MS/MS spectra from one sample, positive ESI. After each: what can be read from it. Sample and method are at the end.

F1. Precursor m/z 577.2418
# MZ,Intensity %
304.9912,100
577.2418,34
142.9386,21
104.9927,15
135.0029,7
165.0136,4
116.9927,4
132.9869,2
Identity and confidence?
Ranked ion formulas (unconfirmed): C27H46O7PS2+ 0.13. It comes off at 12.1 min.

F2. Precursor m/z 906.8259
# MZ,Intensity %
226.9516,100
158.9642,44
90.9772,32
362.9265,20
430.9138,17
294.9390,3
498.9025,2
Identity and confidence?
Likely salt cluster ion: C13H13O26Na14+. This scan alone may not settle the call. Confidence 0.88. It comes off at 12.1 min.

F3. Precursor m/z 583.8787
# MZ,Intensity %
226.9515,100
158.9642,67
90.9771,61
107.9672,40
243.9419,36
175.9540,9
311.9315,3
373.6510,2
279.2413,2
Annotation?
Likely inorganic or metal-containing ion. Confidence 0.80. It comes off at 12.1 min.

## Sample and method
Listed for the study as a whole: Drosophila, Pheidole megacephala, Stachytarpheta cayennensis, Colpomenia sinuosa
Instrument: Q Exactive
Extract: methanol-water (4:1)
Method: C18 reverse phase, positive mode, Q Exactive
Material: insect
Latitude and longitude as deposited: 21.64 N, 158.07 W
Study: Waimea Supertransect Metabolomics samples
